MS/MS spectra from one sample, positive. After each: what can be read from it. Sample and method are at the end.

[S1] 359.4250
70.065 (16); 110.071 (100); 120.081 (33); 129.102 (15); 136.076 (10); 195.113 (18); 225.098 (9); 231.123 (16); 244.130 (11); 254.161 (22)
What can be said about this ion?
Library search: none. No formula scored well. Small ions: 70.065 C4H8N+. Commonly read as 70.065 (proline immonium), though other structures fit. Observed at 146 s.

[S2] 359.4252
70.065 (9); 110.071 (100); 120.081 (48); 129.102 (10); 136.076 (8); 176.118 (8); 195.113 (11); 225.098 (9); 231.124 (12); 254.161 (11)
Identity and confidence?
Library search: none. No formula scored well. Small ions: 70.065 C4H8N+. Observed at 148 s.

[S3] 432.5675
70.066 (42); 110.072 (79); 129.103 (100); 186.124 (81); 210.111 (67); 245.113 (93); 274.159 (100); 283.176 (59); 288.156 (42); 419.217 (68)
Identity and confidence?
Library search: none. No formula scored well. Small ions: 70.066 C4H8N+. Commonly read as 70.066 (proline immonium), though other structures fit. Observed at 149 s.

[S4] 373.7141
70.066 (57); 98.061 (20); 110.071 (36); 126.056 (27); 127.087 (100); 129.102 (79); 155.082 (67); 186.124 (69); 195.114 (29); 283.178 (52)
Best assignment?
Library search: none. No formula scored well. Small ions: 70.066 C4H8N+. Commonly read as 70.066 (proline immonium), though other structures fit. Observed at 149 s.

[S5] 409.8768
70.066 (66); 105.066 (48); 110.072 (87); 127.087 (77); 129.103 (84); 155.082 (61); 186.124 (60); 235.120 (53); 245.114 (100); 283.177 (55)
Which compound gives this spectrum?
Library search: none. No formula scored well. Small ions: 70.066 C4H8N+. Commonly read as 70.066 (proline immonium), though other structures fit. Observed at 150 s.

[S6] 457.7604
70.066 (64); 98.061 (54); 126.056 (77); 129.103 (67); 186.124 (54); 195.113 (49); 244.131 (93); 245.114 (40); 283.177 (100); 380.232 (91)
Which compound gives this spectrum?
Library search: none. No formula scored well. Small ions: 70.066 C4H8N+. Commonly read as 70.066 (proline immonium), though other structures fit. Observed at 152 s.

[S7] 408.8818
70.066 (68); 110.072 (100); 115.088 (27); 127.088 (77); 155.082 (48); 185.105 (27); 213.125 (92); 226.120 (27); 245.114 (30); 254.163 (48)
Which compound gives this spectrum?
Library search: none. No formula scored well. Small ions: 115.088 C5H11N2O+, 70.066 C4H8N+. Commonly read as 70.066 (proline immonium), though other structures fit. Observed at 154 s.

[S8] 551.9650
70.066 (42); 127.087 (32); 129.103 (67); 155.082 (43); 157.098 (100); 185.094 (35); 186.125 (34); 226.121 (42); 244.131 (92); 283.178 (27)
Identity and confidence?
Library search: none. No formula scored well. Small ions: 70.066 C4H8N+. Commonly read as 70.066 (proline immonium), though other structures fit. Observed at 154 s.

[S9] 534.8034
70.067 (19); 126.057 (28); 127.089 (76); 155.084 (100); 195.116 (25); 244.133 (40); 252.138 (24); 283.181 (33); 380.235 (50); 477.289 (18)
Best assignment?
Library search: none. No formula scored well. Small ions: 127.089 C6H11N2O+, 126.057 C6H8NO2+, 70.067 C4H8N+. Commonly read as 70.067 (proline immonium), though other structures fit. Observed at 158 s.

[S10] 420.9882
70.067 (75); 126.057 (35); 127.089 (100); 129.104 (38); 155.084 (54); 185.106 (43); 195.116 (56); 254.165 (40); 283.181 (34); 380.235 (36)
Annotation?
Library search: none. No formula scored well. Small ions: 127.089 C6H11N2O+, 126.057 C6H8NO2+, 70.067 C4H8N+. Commonly read as 70.067 (proline immonium), though other structures fit. Observed at 158 s.

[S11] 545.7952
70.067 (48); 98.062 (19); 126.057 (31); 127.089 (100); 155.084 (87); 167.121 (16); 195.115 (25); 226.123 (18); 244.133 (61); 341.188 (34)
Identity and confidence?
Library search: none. No formula scored well. Small ions: 127.089 C6H11N2O+, 98.062 C5H8NO+, 70.067 C4H8N+. Commonly read as 70.067 (proline immonium), though other structures fit. Observed at 159 s.

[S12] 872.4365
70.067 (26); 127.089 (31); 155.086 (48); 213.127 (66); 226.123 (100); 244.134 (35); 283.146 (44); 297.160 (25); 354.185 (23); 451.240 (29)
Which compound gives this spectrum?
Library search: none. No formula scored well. Small ions: 70.067 C4H8N+. Commonly read as 70.067 (proline immonium), though other structures fit. Observed at 192 s.

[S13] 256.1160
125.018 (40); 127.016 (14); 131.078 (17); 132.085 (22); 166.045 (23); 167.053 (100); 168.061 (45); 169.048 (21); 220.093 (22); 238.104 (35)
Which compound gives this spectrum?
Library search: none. No formula scored well. Mass differences fit H2O to 238.104, 2 H2O to 220.093. Observed at 193 s.

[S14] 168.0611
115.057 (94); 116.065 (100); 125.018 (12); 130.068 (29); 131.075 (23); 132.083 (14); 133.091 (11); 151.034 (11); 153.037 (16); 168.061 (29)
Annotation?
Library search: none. No formula scored well. Mass differences fit NH3 to 151.034, HCl to 132.083. Observed at 222 s.

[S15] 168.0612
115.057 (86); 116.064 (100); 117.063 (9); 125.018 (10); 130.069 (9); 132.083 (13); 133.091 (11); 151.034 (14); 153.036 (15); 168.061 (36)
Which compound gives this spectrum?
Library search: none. No formula scored well. Mass differences fit NH3 to 151.034, HCl to 132.083. Observed at 224 s.

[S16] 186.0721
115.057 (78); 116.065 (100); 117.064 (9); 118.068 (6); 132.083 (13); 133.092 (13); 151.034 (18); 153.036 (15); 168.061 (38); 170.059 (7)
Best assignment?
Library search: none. No formula scored well. Mass differences fit H2O to 168.061, H2O + NH3 to 151.034. Observed at 225 s.

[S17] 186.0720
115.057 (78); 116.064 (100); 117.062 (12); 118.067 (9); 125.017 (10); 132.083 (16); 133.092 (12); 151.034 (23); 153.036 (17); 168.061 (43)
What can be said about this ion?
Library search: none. Tentative formulas, best first: C7H12N3OS+ 0.44. Mass differences fit H2O to 168.061, H2O + NH3 to 151.034. Observed at 227 s.

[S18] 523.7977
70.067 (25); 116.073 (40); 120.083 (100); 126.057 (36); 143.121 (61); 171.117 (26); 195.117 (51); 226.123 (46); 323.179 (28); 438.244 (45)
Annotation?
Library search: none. No formula scored well. Small ions: 70.067 C4H8N+. Commonly read as 70.067 (proline immonium), though other structures fit. Observed at 227 s.

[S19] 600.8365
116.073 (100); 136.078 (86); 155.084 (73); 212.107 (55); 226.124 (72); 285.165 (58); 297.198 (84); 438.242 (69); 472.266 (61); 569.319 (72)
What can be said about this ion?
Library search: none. No formula scored well. Small ions: 116.073 C5H10NO2+. Observed at 230 s.

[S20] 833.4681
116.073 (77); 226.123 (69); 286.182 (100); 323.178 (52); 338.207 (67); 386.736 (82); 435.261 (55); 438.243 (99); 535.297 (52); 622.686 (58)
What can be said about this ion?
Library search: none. No formula scored well. Observed at 240 s.

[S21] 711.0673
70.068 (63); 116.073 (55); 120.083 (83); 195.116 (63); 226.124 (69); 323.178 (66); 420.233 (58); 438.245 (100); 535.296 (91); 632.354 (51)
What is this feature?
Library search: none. No formula scored well. Observed at 248 s.

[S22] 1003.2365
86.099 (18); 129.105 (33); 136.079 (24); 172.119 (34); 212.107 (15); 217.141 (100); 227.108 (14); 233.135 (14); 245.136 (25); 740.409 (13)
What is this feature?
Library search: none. No formula scored well. Small ions: 86.099 C5H12N+. Commonly read as 86.099 (leucine or isoleucine immonium), though other structures fit. Observed at 257 s.

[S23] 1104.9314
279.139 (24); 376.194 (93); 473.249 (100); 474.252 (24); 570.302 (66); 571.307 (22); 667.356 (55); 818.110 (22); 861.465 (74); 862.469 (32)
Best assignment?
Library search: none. No formula scored well. Observed at 259 s.

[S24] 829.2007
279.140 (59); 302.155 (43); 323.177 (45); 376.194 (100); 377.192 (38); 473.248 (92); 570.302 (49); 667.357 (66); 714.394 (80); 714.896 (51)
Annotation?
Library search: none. No formula scored well. Observed at 261 s.

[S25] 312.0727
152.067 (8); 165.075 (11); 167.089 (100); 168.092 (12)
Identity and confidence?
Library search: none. Tentative formulas, best first: C14H18NO3S2+ 0.55. If right, neutral C14H17NO3S2, [M+H]+. Observed at 277 s.

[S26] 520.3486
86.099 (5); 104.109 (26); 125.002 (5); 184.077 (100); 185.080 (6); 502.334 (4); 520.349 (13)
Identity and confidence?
Likely formula C26H50NO7P ([M+H]+, ion C26H51NO7P+). Likely class: Glycerophospholipids. Confidence 0.98. Observed at 387 s.
Fragment ions: 104.109: C5H14NO+ | 184.077: C12H10NO+ | 502.334: C26H49NO6P+ (H2O lost)

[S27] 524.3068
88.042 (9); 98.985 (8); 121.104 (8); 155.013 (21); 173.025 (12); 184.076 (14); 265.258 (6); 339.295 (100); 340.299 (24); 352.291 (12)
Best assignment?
The ion is C24H47NO9P+. Observed at 399 s.

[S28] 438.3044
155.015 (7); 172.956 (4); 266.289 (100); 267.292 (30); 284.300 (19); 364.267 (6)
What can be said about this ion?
Ion formula probably C21H45NO6P+. This ion alone may not settle the call. Observed at 404 s.

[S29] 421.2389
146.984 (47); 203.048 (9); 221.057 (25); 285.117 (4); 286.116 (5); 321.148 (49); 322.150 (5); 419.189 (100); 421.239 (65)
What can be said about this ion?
The ion is C18H39NaO7P+. This scan alone may not settle the call. Observed at 410 s.

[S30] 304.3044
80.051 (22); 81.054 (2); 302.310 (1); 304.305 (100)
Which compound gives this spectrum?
[M]+ of C21H38N; probably Cetylpyridinium, CCCCCCCCCCCCCCCC[n+]1ccccc1 or a near isomer. Likely class: Pyridines and derivatives. Confidence 0.80. Observed at 420 s.
Structure candidates for C21H38N [M]+, most likely first: Cetylpyridinium, CCCCCCCCCCCCCCCC[n+]1ccccc1: 80% | other: 20%
Fragment ions: 80.051: C5H6N+

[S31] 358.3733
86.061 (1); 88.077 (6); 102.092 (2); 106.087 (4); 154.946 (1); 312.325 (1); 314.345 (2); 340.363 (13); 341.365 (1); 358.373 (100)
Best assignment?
Ion formula probably C22H48NO2+. This scan alone may not settle the call. Confidence 0.88. Observed at 422 s.
Fragment ions: 312.325: C20H42NO+ (C2H6O lost) | 314.345: C20H44NO+ (C2H4O lost) | 358.373: precursor

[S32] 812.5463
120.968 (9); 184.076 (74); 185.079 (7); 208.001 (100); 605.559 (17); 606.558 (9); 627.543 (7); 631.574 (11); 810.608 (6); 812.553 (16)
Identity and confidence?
Probably PS 38:4, C44H78NO10P, as [M+H]+. Confidence 0.87. Observed at 449 s.
Fragment ions: 120.968: C2H2O4P+ | 605.559: C39H73O4+ | 812.553: precursor

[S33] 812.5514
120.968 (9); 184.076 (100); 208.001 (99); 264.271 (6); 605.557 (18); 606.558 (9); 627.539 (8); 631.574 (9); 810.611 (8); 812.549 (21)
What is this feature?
A weak lead: PS 38:4, C44H78NO10P, [M+H]+. Confidence 0.53. Observed at 451 s.
Fragment ions: 120.968: C2H2O4P+ | 208.001: C5H7NO6P+ | 264.271: C18H34N+ | 605.557: C39H73O4+ | 627.539: C41H71O4+ | 631.574: C41H75O4+ | 812.549: precursor

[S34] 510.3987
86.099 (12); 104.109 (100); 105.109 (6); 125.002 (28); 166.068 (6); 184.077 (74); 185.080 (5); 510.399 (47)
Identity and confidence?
Probably LPC O-18:0, C26H56NO6P, as [M+H]+. Confidence 0.77. Observed at 453 s.
Fragment ions: 86.099: C5H12N+ | 104.109: C5H14NO+ | 125.002: C2H6O4P+ | 510.399: precursor

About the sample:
Source: Homo sapiens
Acquired on: maXis
This injection: material: saliva; treatment: before tooth brushing; time: time point 8; extract: methanol
Project: SEED - Saliva Metabolomics
